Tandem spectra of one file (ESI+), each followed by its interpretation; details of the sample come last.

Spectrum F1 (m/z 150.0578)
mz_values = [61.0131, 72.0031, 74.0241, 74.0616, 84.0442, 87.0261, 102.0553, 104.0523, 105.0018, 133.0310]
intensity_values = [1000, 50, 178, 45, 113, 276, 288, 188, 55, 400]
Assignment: Best structure, with high confidence: Methionine, CSCCC(N)C(=O)O (C5H11NO2S, [M+H]+). Class: Carboxylic acids and derivatives. RT = 0.3 min.
Peak formulas, by exact mass: 133.0310 C5H9O2S+ (loss of NH3); 104.0523 C4H10NS+ (loss of CH2O2); 102.0553 C4H8NO2+ (loss of CH4S); 87.0261 C4H7S+ (loss of CH5NO2); 84.0442 C4H6NO+ (loss of CH6OS); 74.0241 C2H4NO2+ (loss of C3H8S)
Chance of each structure for C5H11NO2S [M+H]+: Methionine, CSCCC(N)C(=O)O: 0.96; something else: 0.04

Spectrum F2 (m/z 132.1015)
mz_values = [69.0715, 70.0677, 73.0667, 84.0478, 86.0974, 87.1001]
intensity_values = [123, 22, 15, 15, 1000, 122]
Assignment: Ion formula probably C6H14NO2+. A better scan would help confirm this. RT = 0.4 min

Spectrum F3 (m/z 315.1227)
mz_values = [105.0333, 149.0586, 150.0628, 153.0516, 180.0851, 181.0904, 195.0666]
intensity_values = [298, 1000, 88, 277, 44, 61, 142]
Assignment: Tentatively Diethylene glycol dibenzoate, O=C(OCCOCCOC(=O)c1ccccc1)c1ccccc1 (C18H18O5, [M+H]+). Class: Benzene and substituted derivatives. RT = 0.7 min.
Peak formulas, by exact mass: 149.0586 C9H9O2+ (loss of C9H10O3); 105.0333 C7H5O+
Chance of each structure for C18H18O5 [M+H]+: Diethylene glycol dibenzoate, O=C(OCCOCCOC(=O)c1ccccc1)c1ccccc1: 0.62; 2-phenyl-2-[(2-phenyl-1,3-dioxolan-2-yl)oxy]-1,3-dioxolane, c1ccc(C2(OC3(c4ccccc4)OCCO3)OCCO2)cc1: 0.03; something else: 0.35

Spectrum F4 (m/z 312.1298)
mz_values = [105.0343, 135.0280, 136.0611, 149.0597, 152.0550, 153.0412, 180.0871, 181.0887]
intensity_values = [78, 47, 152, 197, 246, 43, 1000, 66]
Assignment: Likely formula C12H17N5O5 ([M+H]+, ion C12H18N5O5+). RT = 0.7 min.
Peak formulas, by exact mass: 180.0871 C7H10N5O+ (loss of C5H8O4); 152.0550 C4H10NO5+ (loss of C8H8N4); 149.0597 C9H9O2+ (loss of C3H9N5O3); 136.0611 C5H6N5+ (loss of C7H12O5); 135.0280 C4H7O5+ (loss of C8H11N5)

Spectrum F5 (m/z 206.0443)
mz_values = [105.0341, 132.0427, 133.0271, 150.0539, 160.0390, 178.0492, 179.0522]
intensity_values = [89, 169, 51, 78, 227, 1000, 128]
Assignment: Tentatively xanthurenic acid, O=C(O)c1cc(O)c2cccc(O)c2n1 (C10H7NO4, [M+H]+). RT = 0.8 min.
Peak formulas, by exact mass: 178.0492 C9H8NO3+ (loss of CO); 160.0390 C9H6NO2+ (loss of CH2O2); 150.0539 C8H8NO2+ (loss of C2O2); 133.0271 C8H5O2+ (loss of C2H3NO2); 105.0341 C7H5O+ (loss of C3H3NO3)
Chance of each structure for C10H7NO4 [M+H]+: xanthurenic acid, O=C(O)c1cc(O)c2cccc(O)c2n1: 0.66; 6-hydroxykynurenic acid, O=C(O)c1cc(=O)c2cc(O)ccc2[nH]1: 0.04; something else: 0.30

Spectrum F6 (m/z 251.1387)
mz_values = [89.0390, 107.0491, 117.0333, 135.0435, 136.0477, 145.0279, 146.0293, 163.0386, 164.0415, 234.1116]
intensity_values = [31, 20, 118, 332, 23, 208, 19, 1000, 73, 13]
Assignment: Likely Caffeoyl putrescin, NCCCCNC(=O)C=Cc1ccc(O)c(O)c1 (C13H18N2O3, [M+H]+). RT = 0.8 min.
Peak formulas, by exact mass: 163.0386 C9H7O3+ caffeoyl acylium; 135.0435 C8H7O2+ (*C=Cc1ccc(O)c(O)c1); 117.0333 C8H5O+ (loss of C5H14N2O2)
Chance of each structure for C13H18N2O3 [M+H]+: Caffeoyl putrescin, NCCCCNC(=O)C=Cc1ccc(O)c(O)c1: 0.88; something else: 0.12

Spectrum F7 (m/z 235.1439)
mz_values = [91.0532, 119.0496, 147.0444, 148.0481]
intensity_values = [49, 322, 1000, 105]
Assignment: Tentatively Coumaroyl putrescin, NCCCCNC(=O)C=Cc1ccc(O)cc1 (C13H18N2O2, [M+H]+). Class: Cinnamic acids and derivatives. RT = 1.3 min.
Peak formulas, by exact mass: 147.0444 C9H7O2+ (loss of C4H12N2); 119.0496 C8H7O+ (loss of C5H12N2O); 91.0532 C7H7+ (loss of C6H12N2O2)
Chance of each structure for C13H18N2O2 [M+H]+: Coumaroyl putrescin, NCCCCNC(=O)C=Cc1ccc(O)cc1: 0.58; something else: 0.42

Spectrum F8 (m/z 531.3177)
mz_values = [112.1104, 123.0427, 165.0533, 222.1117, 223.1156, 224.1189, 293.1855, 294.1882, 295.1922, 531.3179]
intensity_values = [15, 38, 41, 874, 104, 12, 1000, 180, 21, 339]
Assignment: Likely Kukoamine A, O=C(CCc1ccc(O)c(O)c1)NCCCNCCCCNCCCNC(=O)CCc1ccc(O)c(O)c1 (C28H42N4O6, [M+H]+). RT = 1.7 min.
Peak formulas, by exact mass: 531.3179 C28H43N4O6+ precursor; 293.1855 C16H25N2O3+ (*CCCCNCCCNC(=O)CCc1ccc(O)c(O)c1); 222.1117 C12H16NO3+ (*CCCNC(=O)CCc1ccc(O)c(O)c1); 165.0533 C9H9O3+ (*C(=O)CCc1ccc(O)c(O)c1)
Chance of each structure for C28H42N4O6 [M+H]+: Kukoamine A, O=C(CCc1ccc(O)c(O)c1)NCCCNCCCCNCCCNC(=O)CCc1ccc(O)c(O)c1: 0.80; Kukoamine B, NCCCN(CCCCNCCCNC(=O)CCc1ccc(O)c(O)c1)C(=O)CCc1ccc(O)c(O)c1: 0.14; something else: 0.06

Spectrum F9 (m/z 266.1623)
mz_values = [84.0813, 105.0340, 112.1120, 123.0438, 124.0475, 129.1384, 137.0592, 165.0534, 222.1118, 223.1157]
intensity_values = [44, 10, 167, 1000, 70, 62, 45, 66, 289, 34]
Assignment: Formula candidates: C12H20N5O2+, score 0.09. Fragments with one fitting formula: 129.1384 C7H17N2+, 112.1120 C7H14N+. RT = 1.8 min

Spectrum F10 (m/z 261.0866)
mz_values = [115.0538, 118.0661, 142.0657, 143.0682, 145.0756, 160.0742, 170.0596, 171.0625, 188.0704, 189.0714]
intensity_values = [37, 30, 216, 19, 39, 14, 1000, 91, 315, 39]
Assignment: Tentatively O=C(O)C1Cc2c([nH]c3ccccc23)C(C(=O)O)N1 (C13H12N2O4, [M+H]+). RT = 1.8 min.
Peak formulas, by exact mass: 188.0704 C11H10NO2+ (loss of C2H3NO2); 170.0596 C11H8NO+ (loss of C2H5NO3); 142.0657 C10H8N+ (loss of C3H5NO4)
Chance of each structure for C13H12N2O4 [M+H]+: O=C(O)C1Cc2c([nH]c3ccccc23)C(C(=O)O)N1: 0.59; something else: 0.41

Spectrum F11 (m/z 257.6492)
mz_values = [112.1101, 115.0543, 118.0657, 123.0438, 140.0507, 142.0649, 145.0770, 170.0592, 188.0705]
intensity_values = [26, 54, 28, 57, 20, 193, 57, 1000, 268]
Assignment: Unknown. RT = 1.8 min

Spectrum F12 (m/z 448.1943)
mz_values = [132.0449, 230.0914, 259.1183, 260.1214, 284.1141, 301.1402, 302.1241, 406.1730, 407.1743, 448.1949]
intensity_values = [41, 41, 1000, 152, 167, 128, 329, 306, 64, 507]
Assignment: Tentatively NC1=NC2NCC(CNc3ccc(C(=O)NC(CCC(=O)O)C(=O)O)cc3)NC2C(=O)N1 (C19H25N7O6, [M+H]+). RT = 2.0 min.
Peak formulas, by exact mass: 448.1949 C19H26N7O6+ precursor; 406.1730 C18H24N5O6+ (loss of CH2N2); 302.1241 C14H16N5O3+ (loss of C5H10N2O3); 284.1141 C14H14N5O2+ (loss of C5H12N2O4); 230.0914 C12H12N3O2+; 132.0449 C8H6NO+
Chance of each structure for C19H25N7O6 [M+H]+: NC1=NC2NCC(CNc3ccc(C(=O)NC(CCC(=O)O)C(=O)O)cc3)NC2C(=O)N1: 0.59; something else: 0.41

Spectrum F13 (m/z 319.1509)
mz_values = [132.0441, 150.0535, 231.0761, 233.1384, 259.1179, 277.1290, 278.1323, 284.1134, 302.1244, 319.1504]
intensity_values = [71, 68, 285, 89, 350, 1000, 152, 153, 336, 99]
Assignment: Ion formula probably C14H19N6O3+. RT = 2.1 min.
Peak formulas, by exact mass: 319.1504 C14H19N6O3+ precursor; 302.1244 C14H16N5O3+ (loss of NH3); 284.1134 C14H14N5O2+ (loss of H2O + NH3); 277.1290 C13H17N4O3+ (loss of CH2N2); 259.1179 C13H15N4O2+ (loss of CH4N2O); 233.1384 C12H17N4O+ (loss of C2H2N2O2); 231.0761 C12H11N2O3+ (loss of C2H8N4); 132.0441 C8H6NO+ (loss of C6H13N5O2)

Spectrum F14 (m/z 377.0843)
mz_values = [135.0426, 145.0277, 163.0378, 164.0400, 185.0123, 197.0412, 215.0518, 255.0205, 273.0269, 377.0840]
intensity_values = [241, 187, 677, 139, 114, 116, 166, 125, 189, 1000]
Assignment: Tentatively Chlorogenic Acid, O=C(C=Cc1ccc(O)c(O)c1)OC1CC(O)(C(=O)O)CC(O)C1O (C16H18O9, [M+Na]+). RT = 2.1 min.
Peak formulas, by exact mass: 377.0840 C16H18NaO9+ precursor; 215.0518 C7H12NaO6+ (loss of C9H6O3); 197.0412 C7H10NaO5+ (loss of C9H8O4); 163.0378 C9H7O3+; 145.0277 C9H5O2+; 135.0426 C8H7O2+
Chance of each structure for C16H18O9 [M+Na]+: Chlorogenic Acid, O=C(C=Cc1ccc(O)c(O)c1)OC1CC(O)(C(=O)O)CC(O)C1O: 0.54; Cryptochlorogenic acid, O=C(C=Cc1ccc(O)c(O)c1)OC1C(O)CC(O)(C(=O)O)CC1O: 0.13; 1-Caffeoylquinic acid, O=C(C=Cc1ccc(O)c(O)c1)OC1(C(=O)O)CC(O)C(O)C(O)C1: 0.05; something else: 0.28

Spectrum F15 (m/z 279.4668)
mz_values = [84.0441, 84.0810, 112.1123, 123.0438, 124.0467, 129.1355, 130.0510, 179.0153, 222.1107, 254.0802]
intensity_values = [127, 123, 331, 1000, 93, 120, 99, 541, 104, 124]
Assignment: No confident match or formula. RT = 2.1 min

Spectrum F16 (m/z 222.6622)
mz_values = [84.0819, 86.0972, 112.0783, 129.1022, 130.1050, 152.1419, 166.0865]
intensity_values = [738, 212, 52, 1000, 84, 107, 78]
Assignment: Not annotated. RT = 2.5 min

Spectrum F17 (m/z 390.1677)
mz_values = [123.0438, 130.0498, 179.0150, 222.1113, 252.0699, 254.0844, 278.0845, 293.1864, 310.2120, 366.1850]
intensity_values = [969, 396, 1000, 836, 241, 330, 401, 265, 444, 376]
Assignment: Precursor loses SO3 to 310.2120. Fragments with one fitting formula: 130.0498 C5H8NO3+. RT = 2.6 min

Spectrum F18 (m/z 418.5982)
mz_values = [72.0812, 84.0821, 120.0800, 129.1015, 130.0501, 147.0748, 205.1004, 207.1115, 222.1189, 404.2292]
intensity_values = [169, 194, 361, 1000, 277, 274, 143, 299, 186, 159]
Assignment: Fragments with one fitting formula: 130.0501 C5H8NO3+, 120.0800 C8H10N+, 72.0812 C4H10N+. RT = 2.6 min

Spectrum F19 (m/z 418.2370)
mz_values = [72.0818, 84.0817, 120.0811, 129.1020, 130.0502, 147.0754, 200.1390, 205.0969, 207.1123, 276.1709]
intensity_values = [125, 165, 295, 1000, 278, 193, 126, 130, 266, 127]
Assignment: Fragments with one fitting formula: 147.0754 C5H11N2O3+, 130.0502 C5H8NO3+, 120.0811 C8H10N+. RT = 2.7 min

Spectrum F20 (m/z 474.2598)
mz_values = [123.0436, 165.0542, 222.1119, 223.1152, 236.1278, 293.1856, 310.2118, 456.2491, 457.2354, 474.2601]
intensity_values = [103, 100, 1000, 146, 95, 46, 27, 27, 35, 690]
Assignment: Likely Di-dihydrocaffeoyl spermidine, O=C(CCc1ccc(O)c(O)c1)NCCCCNCCCNC(=O)CCc1ccc(O)c(O)c1 (C25H35N3O6, [M+H]+). RT = 2.7 min.
Peak formulas, by exact mass: 474.2601 C25H36N3O6+ precursor; 293.1856 C16H25N2O3+ (loss of C9H11NO3); 236.1278 C13H18NO3+ (*CCCCNC(=O)CCc1ccc(O)c(O)c1); 222.1119 C12H16NO3+ (*CCCNC(=O)CCc1ccc(O)c(O)c1); 165.0542 C9H9O3+ (*C(=O)CCc1ccc(O)c(O)c1); 123.0436 C7H7O2+ (*Cc1ccc(O)c(O)c1)
Chance of each structure for C25H35N3O6 [M+H]+: Di-dihydrocaffeoyl spermidine, O=C(CCc1ccc(O)c(O)c1)NCCCCNCCCNC(=O)CCc1ccc(O)c(O)c1: 0.81; NCCCCN(CCCNC(=O)CCc1ccc(O)c(O)c1)C(=O)CCc1ccc(O)c(O)c1: 0.06; NCCCNCCCCN(C(=O)CCc1ccc(O)c(O)c1)C(=O)CCc1ccc(O)c(O)c1: 0.03; NCCCN(CCCCNC(=O)CCc1ccc(O)c(O)c1)C(=O)CCc1ccc(O)c(O)c1: 0.03; something else: 0.07

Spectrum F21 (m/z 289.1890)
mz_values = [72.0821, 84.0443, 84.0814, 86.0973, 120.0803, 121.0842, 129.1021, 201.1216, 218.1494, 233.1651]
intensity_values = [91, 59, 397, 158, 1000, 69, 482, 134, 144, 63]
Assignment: Formula candidates: C17H25N2O2+, score 0.10. Fragments with one fitting formula: 129.1021 C6H13N2O+, 120.0803 C8H10N+, 84.0814 C5H10N+, 84.0443 C4H6NO+. RT = 2.8 min

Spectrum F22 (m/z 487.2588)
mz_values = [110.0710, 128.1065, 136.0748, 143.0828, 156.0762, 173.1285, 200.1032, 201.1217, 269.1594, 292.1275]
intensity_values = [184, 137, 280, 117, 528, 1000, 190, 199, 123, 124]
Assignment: Unknown. RT = 2.9 min

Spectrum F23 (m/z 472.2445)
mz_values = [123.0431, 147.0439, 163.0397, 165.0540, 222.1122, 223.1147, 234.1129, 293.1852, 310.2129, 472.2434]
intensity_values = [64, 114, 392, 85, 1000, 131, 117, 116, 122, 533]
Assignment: Tentatively O=C(C=Cc1ccc(O)c(O)c1)NCCCCNCCCNC(=O)CCc1ccc(O)c(O)c1 (C25H33N3O6, [M+H]+). Class: Phenols. RT = 2.9 min.
Peak formulas, by exact mass: 472.2434 C25H34N3O6+ precursor; 293.1852 C16H25N2O3+ (loss of C9H9NO3); 234.1129 C13H16NO3+; 222.1122 C12H16NO3+; 165.0540 C9H9O3+; 147.0439 C9H7O2+; 123.0431 C7H7O2+
Chance of each structure for C25H33N3O6 [M+H]+: O=C(C=Cc1ccc(O)c(O)c1)NCCCCNCCCNC(=O)CCc1ccc(O)c(O)c1: 0.61; something else: 0.39

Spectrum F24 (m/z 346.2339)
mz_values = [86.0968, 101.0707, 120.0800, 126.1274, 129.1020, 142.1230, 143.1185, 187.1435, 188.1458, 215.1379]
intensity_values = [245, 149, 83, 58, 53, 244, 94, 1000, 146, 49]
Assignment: [M+H]+ of C16H31N3O5; a weak lead is Thr-Leu-Ile, CCC(C)C(NC(=O)C(CC(C)C)NC(=O)C(N)C(C)O)C(=O)O or something close to it. RT = 2.9 min.
Peak formulas, by exact mass: 215.1379 C10H19N2O3+ (loss of C6H13NO2); 187.1435 C9H19N2O2+ (loss of C7H13NO3); 142.1230 C8H16NO+; 129.1020 C6H13N2O+; 126.1274 C8H16N+; 120.0800 C8H10N+; 101.0707 C4H9N2O+; 86.0968 C5H12N+
Chance of each structure for C16H31N3O5 [M+H]+: Thr-Ile-Leu, CCC(C)C(NC(=O)C(N)C(C)O)C(=O)NC(CC(C)C)C(=O)O: 0.10; Thr-Ile-Ile, CCC(C)C(NC(=O)C(NC(=O)C(N)C(C)O)C(C)CC)C(=O)O: 0.08; Thr-Leu-Ile, CCC(C)C(NC(=O)C(CC(C)C)NC(=O)C(N)C(C)O)C(=O)O: 0.05; Thr-Leu-Leu, CC(C)CC(NC(=O)C(CC(C)C)NC(=O)C(N)C(C)O)C(=O)O: 0.04; something else: 0.73

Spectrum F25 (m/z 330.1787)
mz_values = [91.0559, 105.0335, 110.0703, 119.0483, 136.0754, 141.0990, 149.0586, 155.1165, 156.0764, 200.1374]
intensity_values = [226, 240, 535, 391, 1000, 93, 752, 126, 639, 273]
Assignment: Formula candidates: C18H24N3O3+, score 0.09. Fragments with one fitting formula: 110.0703 C5H8N3+. RT = 2.9 min

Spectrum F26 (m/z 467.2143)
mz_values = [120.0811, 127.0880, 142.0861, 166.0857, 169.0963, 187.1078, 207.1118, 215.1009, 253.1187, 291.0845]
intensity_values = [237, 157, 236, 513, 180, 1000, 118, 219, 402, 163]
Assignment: Likely formula C21H30N4O8 ([M+H]+, ion C21H31N4O8+). Class: Polypeptides. A better scan would help confirm this. RT = 3.0 min.
Peak formulas, by exact mass: 291.0845 C15H15O6+ (loss of C6H16N4O2); 253.1187 C12H17N2O4+; 215.1009 C9H15N2O4+; 207.1118 C11H15N2O2+; 187.1078 C8H15N2O3+; 169.0963 C8H13N2O2+; 166.0857 C9H12NO2+; 142.0861 C7H12NO2+; 120.0811 C8H10N+
Chance of each structure for C21H30N4O8 [M+H]+: CC(C)C(NC(=O)C(N)CC(=O)O)C(=O)NC(CO)C(=O)NC(Cc1ccccc1)C(=O)O (in silico): 0.13; something else: 0.87

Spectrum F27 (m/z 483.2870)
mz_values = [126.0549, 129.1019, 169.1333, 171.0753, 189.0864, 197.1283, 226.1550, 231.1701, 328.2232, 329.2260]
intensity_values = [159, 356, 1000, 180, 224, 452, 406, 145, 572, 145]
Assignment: Fragments with one fitting formula: 171.0753 C7H11N2O3+, 126.0549 C6H8NO2+. RT = 3.2 min

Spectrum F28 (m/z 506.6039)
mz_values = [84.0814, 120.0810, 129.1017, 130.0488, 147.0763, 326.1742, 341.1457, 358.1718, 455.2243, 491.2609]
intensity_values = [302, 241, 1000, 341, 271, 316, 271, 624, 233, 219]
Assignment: Fragments with one fitting formula: 130.0488 C5H8NO3+, 120.0810 C8H10N+, 84.0814 C5H10N+. RT = 3.3 min

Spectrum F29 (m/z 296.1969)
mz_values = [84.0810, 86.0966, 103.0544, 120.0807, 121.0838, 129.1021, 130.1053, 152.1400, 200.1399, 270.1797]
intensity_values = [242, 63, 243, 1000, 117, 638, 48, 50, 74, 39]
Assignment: Ion formula probably C15H26N3O3+. This ion alone may not settle the call. RT = 3.3 min.
Peak formulas, by exact mass: 129.1021 C6H13N2O+ (loss of C9H13NO2); 120.0807 C8H10N+ (loss of C7H16N2O3); 103.0544 C8H7+ (loss of C7H19N3O3); 86.0966 C5H12N+; 84.0810 C5H10N+

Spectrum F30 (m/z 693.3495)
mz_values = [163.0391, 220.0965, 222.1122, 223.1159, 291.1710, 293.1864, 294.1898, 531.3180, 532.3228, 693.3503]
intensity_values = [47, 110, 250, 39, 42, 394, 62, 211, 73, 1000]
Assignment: Likely O=C(C=Cc1ccc(O)c(O)c1)NCCCN(CCCCNCCCNC(=O)CCc1ccc(O)c(O)c1)C(=O)CCc1ccc(O)c(O)c1 (C37H48N4O9, [M+H]+). RT = 3.3 min.
Peak formulas, by exact mass: 693.3503 C37H49N4O9+ precursor; 293.1864 C16H25N2O3+ (*CCCCNCCCNC(=O)CCc1ccc(O)c(O)c1); 291.1710 C16H23N2O3+; 222.1122 C12H16NO3+; 220.0965 C12H14NO3+; 163.0391 C9H7O3+ caffeoyl acylium
Chance of each structure for C37H48N4O9 [M+H]+: O=C(C=Cc1ccc(O)c(O)c1)NCCCN(CCCCNCCCNC(=O)CCc1ccc(O)c(O)c1)C(=O)CCc1ccc(O)c(O)c1: 0.74; something else: 0.26

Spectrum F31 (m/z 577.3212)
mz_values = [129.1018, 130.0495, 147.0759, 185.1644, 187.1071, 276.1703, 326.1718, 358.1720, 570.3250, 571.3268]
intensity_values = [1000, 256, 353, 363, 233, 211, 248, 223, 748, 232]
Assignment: Fragments with one fitting formula: 147.0759 C5H11N2O3+, 130.0495 C5H8NO3+. RT = 3.4 min

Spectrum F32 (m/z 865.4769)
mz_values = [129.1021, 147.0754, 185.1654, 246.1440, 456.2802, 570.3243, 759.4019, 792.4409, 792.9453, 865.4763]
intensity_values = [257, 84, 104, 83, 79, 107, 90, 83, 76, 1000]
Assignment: Fragments with one fitting formula: 147.0754 C5H11N2O3+, 129.1021 C6H13N2O+. RT = 3.4 min

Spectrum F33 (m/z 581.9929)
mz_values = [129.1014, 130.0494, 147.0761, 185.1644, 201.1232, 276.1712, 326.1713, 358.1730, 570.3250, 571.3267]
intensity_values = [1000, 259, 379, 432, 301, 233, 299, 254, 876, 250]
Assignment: Fragments with one fitting formula: 130.0494 C5H8NO3+. RT = 3.5 min

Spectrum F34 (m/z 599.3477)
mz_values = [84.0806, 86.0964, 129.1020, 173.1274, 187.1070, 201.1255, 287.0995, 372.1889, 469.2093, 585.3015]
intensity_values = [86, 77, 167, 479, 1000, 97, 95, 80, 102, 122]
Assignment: Fragments with one fitting formula: 86.0964 C5H12N+, 84.0806 C5H10N+. RT = 3.5 min

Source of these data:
Organism: Solanum tuberosum
Acquired on: maXis
Preparation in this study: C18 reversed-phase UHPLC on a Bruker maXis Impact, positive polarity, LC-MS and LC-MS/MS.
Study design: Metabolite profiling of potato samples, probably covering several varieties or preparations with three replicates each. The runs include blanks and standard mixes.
Run details: method: C18 RP-UHPLC, positive mode, maXis Impact
Data set: Food potato 2018
Repository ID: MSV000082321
